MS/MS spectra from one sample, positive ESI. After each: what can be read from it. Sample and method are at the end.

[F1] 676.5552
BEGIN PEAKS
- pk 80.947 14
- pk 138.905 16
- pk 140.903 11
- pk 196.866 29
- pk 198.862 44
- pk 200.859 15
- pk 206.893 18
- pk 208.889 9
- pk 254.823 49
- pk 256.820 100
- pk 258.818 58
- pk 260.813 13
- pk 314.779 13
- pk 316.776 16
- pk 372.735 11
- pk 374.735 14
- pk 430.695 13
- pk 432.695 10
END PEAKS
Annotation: Likely inorganic or metal-containing ion. Confidence 0.65. RT = 0.2 min

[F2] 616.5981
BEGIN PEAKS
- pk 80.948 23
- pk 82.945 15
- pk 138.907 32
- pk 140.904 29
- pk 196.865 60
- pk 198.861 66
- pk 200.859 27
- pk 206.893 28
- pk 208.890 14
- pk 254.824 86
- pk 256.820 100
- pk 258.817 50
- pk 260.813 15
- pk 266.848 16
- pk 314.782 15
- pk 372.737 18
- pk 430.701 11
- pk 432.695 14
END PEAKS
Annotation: Likely inorganic or metal-containing ion. Confidence 0.80. RT = 0.2 min

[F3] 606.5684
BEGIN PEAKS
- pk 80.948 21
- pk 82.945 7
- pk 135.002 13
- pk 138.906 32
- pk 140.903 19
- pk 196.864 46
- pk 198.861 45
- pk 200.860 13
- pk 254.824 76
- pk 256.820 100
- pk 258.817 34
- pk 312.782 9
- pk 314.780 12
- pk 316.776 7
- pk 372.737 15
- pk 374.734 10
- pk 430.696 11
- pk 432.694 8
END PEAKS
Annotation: Likely inorganic or metal-containing ion. Confidence 0.80. RT = 0.3 min

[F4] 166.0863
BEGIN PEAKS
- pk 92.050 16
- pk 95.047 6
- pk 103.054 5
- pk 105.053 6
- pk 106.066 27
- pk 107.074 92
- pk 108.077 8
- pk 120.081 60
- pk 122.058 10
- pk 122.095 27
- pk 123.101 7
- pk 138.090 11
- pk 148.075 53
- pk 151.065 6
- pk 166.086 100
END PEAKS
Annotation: Ion formula C9H12NO2+; adduct and structure open. Likely class: Carboxylic acids and derivatives. This scan alone may not settle the call. Confidence 0.98. RT = 0.5 min.
Peaks:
- 92.050 C6H6N+ (loss of C3H6O2)
- 103.054 C8H7+ (loss of CH5NO2)
- 120.081 C8H10N+ (loss of CH2O2)
- 122.095 C8H12N+ (loss of CO2)
- 148.075 C9H10NO+ (loss of H2O)
- 166.086 precursor

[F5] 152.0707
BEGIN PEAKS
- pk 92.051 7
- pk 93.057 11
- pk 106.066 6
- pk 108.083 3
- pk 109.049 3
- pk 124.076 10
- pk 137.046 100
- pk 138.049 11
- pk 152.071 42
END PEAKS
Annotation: Best ion formula, uncertain: C8H10NO2+. The call may need more than this one scan. RT = 0.5 min

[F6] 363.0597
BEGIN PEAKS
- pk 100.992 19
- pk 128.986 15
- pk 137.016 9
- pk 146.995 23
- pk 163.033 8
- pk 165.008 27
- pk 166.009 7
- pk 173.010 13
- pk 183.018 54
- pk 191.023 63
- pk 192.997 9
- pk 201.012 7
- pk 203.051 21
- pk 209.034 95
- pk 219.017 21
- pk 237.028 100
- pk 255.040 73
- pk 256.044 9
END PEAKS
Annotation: Likely metal adduct ion. Confidence 0.80. RT = 0.7 min

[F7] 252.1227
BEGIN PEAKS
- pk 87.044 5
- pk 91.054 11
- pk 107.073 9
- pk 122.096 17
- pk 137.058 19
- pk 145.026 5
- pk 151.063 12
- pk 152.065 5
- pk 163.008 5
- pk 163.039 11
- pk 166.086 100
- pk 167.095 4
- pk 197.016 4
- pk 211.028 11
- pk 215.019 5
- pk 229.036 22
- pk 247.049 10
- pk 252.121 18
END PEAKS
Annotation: Best ion formula, uncertain: C13H18NO4+. Confidence 0.74. RT = 0.8 min.
Peaks:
- 87.044 C4H7O2+
- 91.054 C7H7+
- 122.096 C8H12N+
- 151.063 C8H9NO2+•
- 163.039 C9H7O3+ (loss of C4H11NO)
- 166.086 C9H12NO2+ (loss of C4H6O2)
- 252.121 precursor

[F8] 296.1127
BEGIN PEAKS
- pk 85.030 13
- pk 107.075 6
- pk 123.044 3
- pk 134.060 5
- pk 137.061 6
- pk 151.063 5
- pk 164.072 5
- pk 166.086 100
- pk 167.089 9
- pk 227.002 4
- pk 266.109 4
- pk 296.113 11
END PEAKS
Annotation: Best ion formula, uncertain: C14H18NO6+. This ion alone may not settle the call. Confidence 0.60. RT = 0.8 min.
Peaks:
- 134.060 C8H8NO+
- 166.086 C9H12NO2+
- 296.113 precursor

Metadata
Source given for the study: food metagenome
Mass spectrometer: maXis
Preparation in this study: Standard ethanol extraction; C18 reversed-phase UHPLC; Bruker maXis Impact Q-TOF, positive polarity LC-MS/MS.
Extract: ethanol
Material: green olive
Method: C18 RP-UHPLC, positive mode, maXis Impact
Project: GFOP - Food - Plate12 fruit vegetable
Tags: Global FoodOmics, food, fruit, vegetable, GFOP, metabolome
